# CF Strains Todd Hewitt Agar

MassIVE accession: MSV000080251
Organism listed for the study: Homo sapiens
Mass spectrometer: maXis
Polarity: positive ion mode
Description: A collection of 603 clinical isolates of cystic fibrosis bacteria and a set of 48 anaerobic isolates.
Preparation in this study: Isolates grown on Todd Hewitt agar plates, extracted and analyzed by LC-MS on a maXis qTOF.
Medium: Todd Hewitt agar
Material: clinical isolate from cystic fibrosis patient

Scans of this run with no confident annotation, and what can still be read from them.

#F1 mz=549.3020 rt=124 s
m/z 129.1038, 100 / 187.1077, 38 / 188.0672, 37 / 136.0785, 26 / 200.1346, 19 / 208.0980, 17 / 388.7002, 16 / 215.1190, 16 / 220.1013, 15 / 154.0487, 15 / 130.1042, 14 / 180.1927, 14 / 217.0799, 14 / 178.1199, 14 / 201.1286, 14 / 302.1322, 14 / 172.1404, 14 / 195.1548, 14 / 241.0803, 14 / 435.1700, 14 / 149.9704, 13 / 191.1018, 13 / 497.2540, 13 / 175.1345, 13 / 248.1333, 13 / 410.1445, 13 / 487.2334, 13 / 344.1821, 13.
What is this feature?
No formula scored well. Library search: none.

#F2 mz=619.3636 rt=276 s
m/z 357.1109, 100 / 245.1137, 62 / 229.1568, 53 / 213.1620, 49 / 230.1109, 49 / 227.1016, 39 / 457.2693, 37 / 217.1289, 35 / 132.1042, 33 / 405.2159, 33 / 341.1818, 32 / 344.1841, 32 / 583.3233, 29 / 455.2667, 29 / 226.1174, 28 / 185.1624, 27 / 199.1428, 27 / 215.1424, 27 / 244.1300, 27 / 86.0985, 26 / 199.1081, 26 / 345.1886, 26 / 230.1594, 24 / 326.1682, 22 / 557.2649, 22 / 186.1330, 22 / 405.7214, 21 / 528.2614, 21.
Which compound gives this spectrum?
No formula scored well. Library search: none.

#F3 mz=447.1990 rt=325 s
m/z 133.0652, 100 C9H9O+ / 105.0708, 23 C8H9+ / 191.0194, 12 C6H7O7+ / 343.0325, 12 / 134.0650, 10 / 121.0877, 10 / 91.0568, 10 / 253.9603, 10 / 120.0966, 10 / 189.1146, 10 / 333.0074, 9 / 249.1019, 9 / 167.0381, 9 / 109.0727, 8 / 221.0639, 8 C8H13O7+ / 206.0812, 8 / 270.8940, 8 / 105.8846, 8 / 145.0476, 8 / 151.1241, 8 / 299.1748, 8 / 146.0453, 8 / 205.1036, 8 / 214.1376, 8 / 130.9973, 8 C4H3O5+ / 267.1314, 8 / 279.1240, 8 C15H19O5+ / 202.1138, 7.
What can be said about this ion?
Ion formula probably C24H31O8+. A better scan would help confirm this. Confidence 0.80.
